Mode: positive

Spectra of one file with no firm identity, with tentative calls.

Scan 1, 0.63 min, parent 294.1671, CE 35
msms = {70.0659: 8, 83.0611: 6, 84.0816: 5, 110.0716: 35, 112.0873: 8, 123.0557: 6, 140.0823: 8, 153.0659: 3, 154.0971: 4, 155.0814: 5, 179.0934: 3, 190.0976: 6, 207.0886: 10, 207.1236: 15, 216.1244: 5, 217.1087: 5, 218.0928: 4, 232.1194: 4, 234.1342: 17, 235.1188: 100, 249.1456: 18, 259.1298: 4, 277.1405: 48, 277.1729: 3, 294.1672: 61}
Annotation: Ion C12H20N7O2+, likely [M+H]+ of C12H19N7O2; structure open. (p = 0.77).
Fragment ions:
- m/z 294.1672 C12H20N7O2+ (precursor)
- m/z 277.1405 C12H17N6O2+ (loss of NH3)
- m/z 249.1456 C11H17N6O+ (loss of CH3NO)
- m/z 235.1188 C11H15N4O2+ (loss of CH5N3)
- m/z 217.1087 C11H13N4O+ (loss of CH7N3O)
- m/z 216.1244 C11H14N5+ (loss of CH6N2O2)
- m/z 207.1236 C10H15N4O+ (loss of C2H5N3O)
- m/z 207.0886 C9H11N4O2+ (loss of C3H9N3)
- m/z 190.0976 C10H12N3O+
- m/z 155.0814 C7H11N2O2+
- m/z 140.0823 C6H10N3O+
- m/z 123.0557 C6H7N2O+
- m/z 112.0873 C5H10N3+
- m/z 110.0716 C5H8N3+
- m/z 84.0816 C5H10N+
- m/z 83.0611 C4H7N2+
- m/z 70.0659 C4H8N+
Ranked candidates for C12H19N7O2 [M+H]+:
- N=C(N)NCCCC1NC(=O)C(Cc2cnc[nH]2)NC1=O (in silico): 0.20
- something else: 0.80

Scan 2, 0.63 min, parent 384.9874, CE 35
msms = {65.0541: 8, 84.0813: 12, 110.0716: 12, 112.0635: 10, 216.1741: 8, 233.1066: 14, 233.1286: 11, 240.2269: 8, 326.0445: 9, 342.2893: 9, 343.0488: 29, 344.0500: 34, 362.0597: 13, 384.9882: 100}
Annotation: By mass alone: 110.0716 C5H8N3+, 84.0813 C5H10N+. Commonly read as 110.0716 (histidine immonium), 84.0813 (lysine or pipecolate immonium), though other structures fit.

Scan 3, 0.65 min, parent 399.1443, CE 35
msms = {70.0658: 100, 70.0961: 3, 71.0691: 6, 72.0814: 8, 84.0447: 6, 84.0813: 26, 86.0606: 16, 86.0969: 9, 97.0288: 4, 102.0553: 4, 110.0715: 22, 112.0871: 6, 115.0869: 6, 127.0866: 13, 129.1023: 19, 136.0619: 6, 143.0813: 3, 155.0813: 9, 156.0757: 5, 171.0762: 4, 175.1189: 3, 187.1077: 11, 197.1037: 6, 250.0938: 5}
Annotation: By mass alone: 155.0813 C7H11N2O2+, 136.0619 C5H6N5+, 129.1023 C6H13N2O+, 127.0866 C6H11N2O+, 115.0869 C5H11N2O+, 112.0871 C5H10N3+, 110.0715 C5H8N3+, 86.0969 C5H12N+, 86.0606 C4H8NO+, 84.0813 C5H10N+, 84.0447 C4H6NO+. Commonly read as 110.0715 (histidine immonium), 84.0813 (lysine or pipecolate immonium), though other structures fit.

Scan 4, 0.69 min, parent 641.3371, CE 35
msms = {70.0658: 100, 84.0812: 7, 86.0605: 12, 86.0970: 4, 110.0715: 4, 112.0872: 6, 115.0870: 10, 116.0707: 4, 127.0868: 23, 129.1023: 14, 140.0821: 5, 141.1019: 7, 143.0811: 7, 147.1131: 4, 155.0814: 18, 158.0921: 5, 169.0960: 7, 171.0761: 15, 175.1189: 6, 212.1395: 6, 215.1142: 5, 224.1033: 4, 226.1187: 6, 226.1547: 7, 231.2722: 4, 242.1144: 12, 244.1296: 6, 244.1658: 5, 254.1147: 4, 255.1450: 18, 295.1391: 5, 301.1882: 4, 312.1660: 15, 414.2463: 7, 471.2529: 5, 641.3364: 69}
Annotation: By mass alone: 171.0761 C7H11N2O3+, 155.0814 C7H11N2O2+, 140.0821 C6H10N3O+, 129.1023 C6H13N2O+, 127.0868 C6H11N2O+, 115.0870 C5H11N2O+, 112.0872 C5H10N3+, 86.0605 C4H8NO+, 84.0812 C5H10N+.

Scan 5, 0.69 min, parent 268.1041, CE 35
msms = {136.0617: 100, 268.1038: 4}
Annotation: Ion C10H14N5O4+, likely [M+H]+ of C10H13N5O4; structure open. (p = 0.70).
Fragment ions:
- m/z 268.1038 C10H14N5O4+ (precursor)
- m/z 136.0617 C5H6N5+
Ranked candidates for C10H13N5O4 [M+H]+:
- 2-(hydroxymethyl)-5-(2-imino-1H-purin-9-yl)oxolane-3,4-diol, N=c1nc2c(c[nH]1)ncn2C1OC(CO)C(O)C1O: 0.24
- Adenosine, Nc1ncnc2c1ncn2C1OC(CO)C(O)C1O: 0.08
- Nc1nncc2c1ncn2C1OC(CO)C(O)C1O: 0.05
- something else: 0.63

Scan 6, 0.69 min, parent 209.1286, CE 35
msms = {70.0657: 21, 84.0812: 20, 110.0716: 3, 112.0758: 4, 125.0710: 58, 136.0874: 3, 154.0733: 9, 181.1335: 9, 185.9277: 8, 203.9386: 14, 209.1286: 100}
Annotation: Tentative composition C11H17N2O2+. Class: Carboxylic acids and derivatives. (p = 0.71).
Fragment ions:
- m/z 209.1286 C11H17N2O2+ (precursor)
- m/z 181.1335 C10H17N2O+ (loss of CO)
- m/z 154.0733 C7H10N2O2+•
- m/z 125.0710 C6H9N2O+ (loss of C5H8O)
- m/z 112.0758 C6H10NO+ (loss of C5H7NO)
- m/z 84.0812 C5H10N+
- m/z 70.0657 C4H8N+

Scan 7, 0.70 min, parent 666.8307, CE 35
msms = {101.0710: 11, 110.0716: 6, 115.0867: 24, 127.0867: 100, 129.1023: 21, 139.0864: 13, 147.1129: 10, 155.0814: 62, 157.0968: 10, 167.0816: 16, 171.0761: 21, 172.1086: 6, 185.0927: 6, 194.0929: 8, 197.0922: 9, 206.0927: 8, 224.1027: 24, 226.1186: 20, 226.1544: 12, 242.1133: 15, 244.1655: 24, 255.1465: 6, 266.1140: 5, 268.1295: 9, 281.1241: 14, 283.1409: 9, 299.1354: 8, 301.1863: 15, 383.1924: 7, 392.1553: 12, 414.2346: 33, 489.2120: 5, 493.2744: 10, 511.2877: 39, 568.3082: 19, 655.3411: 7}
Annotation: By mass alone: 172.1086 C7H14N3O2+, 167.0816 C8H11N2O2+, 155.0814 C7H11N2O2+, 147.1129 C6H15N2O2+, 139.0864 C7H11N2O+, 129.1023 C6H13N2O+, 127.0867 C6H11N2O+, 115.0867 C5H11N2O+, 110.0716 C5H8N3+, 101.0710 C4H9N2O+.

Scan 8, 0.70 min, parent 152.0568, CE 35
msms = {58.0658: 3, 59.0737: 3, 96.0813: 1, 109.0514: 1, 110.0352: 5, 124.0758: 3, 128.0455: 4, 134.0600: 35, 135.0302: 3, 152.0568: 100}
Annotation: The ion is C5H6N5O+.

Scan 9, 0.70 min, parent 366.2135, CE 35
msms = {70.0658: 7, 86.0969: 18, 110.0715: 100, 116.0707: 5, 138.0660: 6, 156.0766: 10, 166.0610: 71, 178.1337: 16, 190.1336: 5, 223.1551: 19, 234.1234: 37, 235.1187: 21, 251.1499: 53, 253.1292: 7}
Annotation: Tentatively CC(C)CC(N)C(=O)NC(Cc1cnc[nH]1)C(=O)N1CCCC1C(=O)O or a related isomer (C17H27N5O4, [M+H]+). (p = 0.53).
Fragment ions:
- m/z 253.1292 C11H17N4O3+
- m/z 251.1499 C12H19N4O2+
- m/z 235.1187 C11H15N4O2+
- m/z 234.1234 C12H16N3O2+
- m/z 223.1551 C11H19N4O+
- m/z 190.1336 C11H16N3+
- m/z 178.1337 C10H16N3+
- m/z 166.0610 C7H8N3O2+
- m/z 156.0766 C6H10N3O2+
- m/z 138.0660 C6H8N3O+
- m/z 116.0707 C5H10NO2+
- m/z 110.0715 C5H8N3+
- m/z 86.0969 C5H12N+
- m/z 70.0658 C4H8N+
Ranked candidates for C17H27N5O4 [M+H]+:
- CC(C)CC(N)C(=O)NC(Cc1cnc[nH]1)C(=O)N1CCCC1C(=O)O: 0.39
- CCC(C)C(N)C(=O)NC(Cc1cnc[nH]1)C(=O)N1CCCC1C(=O)O: 0.17
- something else: 0.44

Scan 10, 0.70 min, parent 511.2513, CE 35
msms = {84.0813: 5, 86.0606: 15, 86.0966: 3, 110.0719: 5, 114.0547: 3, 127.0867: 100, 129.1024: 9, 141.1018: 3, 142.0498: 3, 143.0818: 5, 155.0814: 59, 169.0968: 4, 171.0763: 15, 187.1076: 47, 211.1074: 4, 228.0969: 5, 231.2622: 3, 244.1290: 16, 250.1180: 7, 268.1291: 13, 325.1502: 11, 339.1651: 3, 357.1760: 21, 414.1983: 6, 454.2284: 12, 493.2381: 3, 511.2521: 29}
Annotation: Tentatively CC(NC(=O)C1CCCN1C(=O)CNC(=O)C1CC(O)CN1C(=O)C1CCCN1C(=O)CN)C(=O)O or a related isomer (C22H34N6O8, [M+H]+). Class: Polypeptides. (p = 0.54).
Fragment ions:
- m/z 511.2521 C22H35N6O8+ (precursor)
- m/z 414.1983 C17H28N5O7+ (loss of C5H7NO)
- m/z 325.1502 C14H21N4O5+
- m/z 268.1291 C12H18N3O4+
- m/z 244.1290 C10H18N3O4+
- m/z 211.1074 C10H15N2O3+
- m/z 187.1076 C8H15N2O3+
- m/z 171.0763 C7H11N2O3+
- m/z 169.0968 C8H13N2O2+
- m/z 155.0814 C7H11N2O2+
- m/z 143.0818 C6H11N2O2+
- m/z 129.1024 C6H13N2O+
- m/z 127.0867 C6H11N2O+
- m/z 110.0719 C5H8N3+
- m/z 86.0606 C4H8NO+
- m/z 84.0813 C5H10N+
Ranked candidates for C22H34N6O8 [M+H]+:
- CC(NC(=O)C1CCCN1C(=O)CNC(=O)C1CC(O)CN1C(=O)C1CCCN1C(=O)CN)C(=O)O: 0.54
- something else: 0.46

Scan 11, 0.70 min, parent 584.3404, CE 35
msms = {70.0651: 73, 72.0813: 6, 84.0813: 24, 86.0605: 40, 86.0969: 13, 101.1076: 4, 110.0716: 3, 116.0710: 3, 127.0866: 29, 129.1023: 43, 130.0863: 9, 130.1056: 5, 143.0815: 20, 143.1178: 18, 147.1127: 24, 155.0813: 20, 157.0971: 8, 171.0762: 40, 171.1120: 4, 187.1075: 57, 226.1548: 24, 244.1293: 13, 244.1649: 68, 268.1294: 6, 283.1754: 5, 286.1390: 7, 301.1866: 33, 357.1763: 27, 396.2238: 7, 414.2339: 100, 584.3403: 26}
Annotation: By mass alone: 171.0762 C7H11N2O3+, 157.0971 C7H13N2O2+, 155.0813 C7H11N2O2+, 147.1127 C6H15N2O2+, 143.1178 C7H15N2O+, 143.0815 C6H11N2O2+, 130.0863 C6H12NO2+, 129.1023 C6H13N2O+, 127.0866 C6H11N2O+, 86.0969 C5H12N+, 86.0605 C4H8NO+, 84.0813 C5H10N+, 72.0813 C4H10N+, 70.0651 C4H8N+. Commonly read as 84.0813 (lysine or pipecolate immonium), 70.0651 (proline immonium), though other structures fit.

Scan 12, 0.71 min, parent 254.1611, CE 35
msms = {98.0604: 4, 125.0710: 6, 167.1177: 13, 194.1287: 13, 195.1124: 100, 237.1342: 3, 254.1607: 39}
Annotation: Tentatively Verpacamide A, NC(N)=NCCCC1NC(=O)C2CCCN2C1=O or a related isomer (C11H19N5O2, [M+H]+). Class: Carboxylic acids and derivatives. (p = 0.60).
Fragment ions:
- m/z 254.1607 C11H20N5O2+ (precursor)
- m/z 195.1124 C10H15N2O2+ (loss of CH5N3)
- m/z 194.1287 C10H16N3O+ (loss of CH4N2O)
- m/z 167.1177 C9H15N2O+ (loss of C2H5N3O)
- m/z 125.0710 C6H9N2O+
Ranked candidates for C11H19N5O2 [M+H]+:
- Verpacamide A, NC(N)=NCCCC1NC(=O)C2CCCN2C1=O: 0.60
- something else: 0.40

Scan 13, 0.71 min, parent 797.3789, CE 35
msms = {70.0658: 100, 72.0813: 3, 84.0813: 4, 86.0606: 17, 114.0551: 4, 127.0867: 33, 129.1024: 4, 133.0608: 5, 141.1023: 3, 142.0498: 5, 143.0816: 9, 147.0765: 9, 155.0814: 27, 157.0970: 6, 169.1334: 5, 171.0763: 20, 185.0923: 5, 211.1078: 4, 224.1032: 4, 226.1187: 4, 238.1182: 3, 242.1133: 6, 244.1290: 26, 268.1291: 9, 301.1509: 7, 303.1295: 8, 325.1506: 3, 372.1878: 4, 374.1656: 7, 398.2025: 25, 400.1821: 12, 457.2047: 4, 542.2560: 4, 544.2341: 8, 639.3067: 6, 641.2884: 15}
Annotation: By mass alone: 171.0763 C7H11N2O3+, 169.1334 C9H17N2O+, 157.0970 C7H13N2O2+, 155.0814 C7H11N2O2+, 147.0765 C5H11N2O3+, 143.0816 C6H11N2O2+, 127.0867 C6H11N2O+, 86.0606 C4H8NO+.

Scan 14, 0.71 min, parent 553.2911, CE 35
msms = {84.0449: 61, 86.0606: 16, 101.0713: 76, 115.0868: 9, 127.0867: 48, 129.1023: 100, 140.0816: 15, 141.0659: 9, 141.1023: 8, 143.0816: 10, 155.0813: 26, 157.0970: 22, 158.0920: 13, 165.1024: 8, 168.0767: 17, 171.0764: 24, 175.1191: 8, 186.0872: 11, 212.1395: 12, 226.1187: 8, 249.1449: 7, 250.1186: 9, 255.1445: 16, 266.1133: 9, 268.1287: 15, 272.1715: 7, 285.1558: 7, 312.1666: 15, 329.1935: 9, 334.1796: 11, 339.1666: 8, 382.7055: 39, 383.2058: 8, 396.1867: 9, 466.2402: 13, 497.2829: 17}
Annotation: By mass alone: 171.0764 C7H11N2O3+, 168.0767 C7H10N3O2+, 165.1024 C9H13N2O+, 157.0970 C7H13N2O2+, 155.0813 C7H11N2O2+, 143.0816 C6H11N2O2+, 141.1023 C7H13N2O+, 141.0659 C6H9N2O2+, 140.0816 C6H10N3O+, 129.1023 C6H13N2O+, 127.0867 C6H11N2O+, 115.0868 C5H11N2O+, 101.0713 C4H9N2O+, 86.0606 C4H8NO+, 84.0449 C4H6NO+. Commonly read as 84.0449 (glutamate or glutamine fragment), though other structures fit.

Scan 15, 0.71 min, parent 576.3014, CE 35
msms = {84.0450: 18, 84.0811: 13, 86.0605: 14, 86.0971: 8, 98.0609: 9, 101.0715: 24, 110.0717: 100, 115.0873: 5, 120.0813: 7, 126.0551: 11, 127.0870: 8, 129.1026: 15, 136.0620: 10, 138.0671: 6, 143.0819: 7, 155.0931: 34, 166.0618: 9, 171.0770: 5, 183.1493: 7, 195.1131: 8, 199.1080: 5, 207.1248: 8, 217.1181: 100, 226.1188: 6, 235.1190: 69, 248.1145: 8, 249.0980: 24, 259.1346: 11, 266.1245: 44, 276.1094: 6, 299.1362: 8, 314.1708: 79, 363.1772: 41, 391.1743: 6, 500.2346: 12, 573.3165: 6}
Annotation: By mass alone: 171.0770 C7H11N2O3+, 155.0931 C6H11N4O+, 143.0819 C6H11N2O2+, 136.0620 C5H6N5+, 129.1026 C6H13N2O+, 127.0870 C6H11N2O+, 126.0551 C6H8NO2+, 120.0813 C8H10N+, 110.0717 C5H8N3+, 101.0715 C4H9N2O+, 86.0605 C4H8NO+, 84.0811 C5H10N+. Commonly read as 110.0717 (histidine immonium), though other structures fit.

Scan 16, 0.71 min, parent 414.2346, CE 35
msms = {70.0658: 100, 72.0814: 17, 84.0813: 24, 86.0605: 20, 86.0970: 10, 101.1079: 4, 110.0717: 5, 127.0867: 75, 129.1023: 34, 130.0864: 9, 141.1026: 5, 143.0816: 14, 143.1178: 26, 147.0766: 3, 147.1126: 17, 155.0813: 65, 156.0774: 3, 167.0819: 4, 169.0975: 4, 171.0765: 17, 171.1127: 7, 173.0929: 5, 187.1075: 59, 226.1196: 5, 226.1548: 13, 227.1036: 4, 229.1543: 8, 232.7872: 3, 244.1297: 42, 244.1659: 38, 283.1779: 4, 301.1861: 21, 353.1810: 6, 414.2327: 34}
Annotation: Likely NCCCCC(NC(=O)C1CCCN1C(=O)CNC(=O)C1CC(O)CN1)C(=O)O or a close isomer (C18H31N5O6, [M+H]+). Class: Polypeptides. (p = 0.71).
Fragment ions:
- m/z 414.2327 C18H32N5O6+ (precursor)
- m/z 244.1659 C11H22N3O3+
- m/z 244.1297 C10H18N3O4+
- m/z 229.1543 C11H21N2O3+
- m/z 226.1548 C11H20N3O2+
- m/z 226.1196 C10H16N3O3+
- m/z 187.1075 C8H15N2O3+
- m/z 173.0929 C7H13N2O3+
- m/z 171.1127 C8H15N2O2+
- m/z 171.0765 C7H11N2O3+
- m/z 155.0813 C7H11N2O2+
- m/z 147.1126 C6H15N2O2+
- m/z 143.1178 C7H15N2O+
- m/z 143.0816 C6H11N2O2+
- m/z 141.1026 C7H13N2O+
- m/z 130.0864 C6H12NO2+
- m/z 129.1023 C6H13N2O+
- m/z 127.0867 C6H11N2O+
- m/z 110.0717 C5H8N3+
- m/z 101.1079 C5H13N2+
- m/z 86.0970 C5H12N+
- m/z 86.0605 C4H8NO+
- m/z 84.0813 C5H10N+
- m/z 72.0814 C4H10N+
- m/z 70.0658 C4H8N+
Ranked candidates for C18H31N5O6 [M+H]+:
- NCCCCC(NC(=O)C1CCCN1C(=O)CNC(=O)C1CC(O)CN1)C(=O)O: 0.71
- something else: 0.29
